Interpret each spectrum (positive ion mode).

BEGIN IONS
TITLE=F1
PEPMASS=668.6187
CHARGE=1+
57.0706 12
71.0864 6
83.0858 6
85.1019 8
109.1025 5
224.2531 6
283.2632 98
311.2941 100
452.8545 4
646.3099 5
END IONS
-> Composition C41H82NO5+; not identified further. Likely class: Glycerolipids. Confidence 0.98. Retention time: 785 s.

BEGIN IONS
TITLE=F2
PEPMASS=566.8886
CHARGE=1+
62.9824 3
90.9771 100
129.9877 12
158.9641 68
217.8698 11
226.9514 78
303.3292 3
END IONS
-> Reads as inorganic or metal-containing ion. Confidence 0.80. Retention time: 788 s.

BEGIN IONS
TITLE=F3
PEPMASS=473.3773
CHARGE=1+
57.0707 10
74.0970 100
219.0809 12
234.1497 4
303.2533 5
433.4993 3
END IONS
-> Low-mass fragments fit 74.0970 C4H12N+. Tentative formulas, best first: C26H53N2O3S+, score 0.25. Retention time: 787 s.

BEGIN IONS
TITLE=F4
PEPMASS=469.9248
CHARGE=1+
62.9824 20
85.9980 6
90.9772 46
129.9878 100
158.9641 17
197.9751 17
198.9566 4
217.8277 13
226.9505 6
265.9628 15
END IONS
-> Reads as inorganic or metal-containing ion. Confidence 0.80. Retention time: 789 s.

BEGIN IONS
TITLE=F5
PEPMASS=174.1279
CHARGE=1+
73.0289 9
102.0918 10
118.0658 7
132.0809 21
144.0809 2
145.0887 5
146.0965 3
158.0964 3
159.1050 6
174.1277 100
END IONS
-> Mass differences fit C2H4 to 146.0965, C3H6 to 132.0809, C4H8 to 118.0658. Likely 2,2,4-Trimethyl-1,2-dihydroquinoline, CC1=CC(C)(C)Nc2ccccc21 (C12H15N, [M+H]+). Likely class: Quinolines and derivatives. Confidence 0.76. Retention time: 786 s.
Chance of each structure for C12H15N [M+H]+: 0.76 2,2,4-Trimethyl-1,2-dihydroquinoline, CC1=CC(C)(C)Nc2ccccc21; 0.24 not listed

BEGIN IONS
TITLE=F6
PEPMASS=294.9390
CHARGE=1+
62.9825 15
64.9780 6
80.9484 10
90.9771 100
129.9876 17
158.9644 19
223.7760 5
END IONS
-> Reads as inorganic or metal-containing ion. Confidence 0.80. Retention time: 786 s.

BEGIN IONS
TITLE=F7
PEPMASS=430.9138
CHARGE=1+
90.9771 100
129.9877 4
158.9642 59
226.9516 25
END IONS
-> Probably not a sample metabolite as such: salt cluster ion, C6H6O12Na7+. Confidence 0.84. Retention time: 786 s.

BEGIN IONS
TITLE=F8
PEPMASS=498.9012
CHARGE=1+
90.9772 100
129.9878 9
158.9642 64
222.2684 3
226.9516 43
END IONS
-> Probably not a sample metabolite as such: salt cluster ion, C7H3O10F6Na6+. Confidence 0.96. Retention time: 786 s.

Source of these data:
Source given for the study: environmental samples
Mass spectrometer: Q Exactive HF
Preparation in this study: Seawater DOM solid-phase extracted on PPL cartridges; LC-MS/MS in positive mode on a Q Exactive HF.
Run details: method: LC-MS/MS positive mode, Q Exactive HF; material: seawater dissolved organic matter; setting: incubation experiment E1; extract: PPL solid-phase extraction
Title: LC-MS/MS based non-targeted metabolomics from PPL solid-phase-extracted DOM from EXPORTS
Tags: DOM, LC-MS/MS
MassIVE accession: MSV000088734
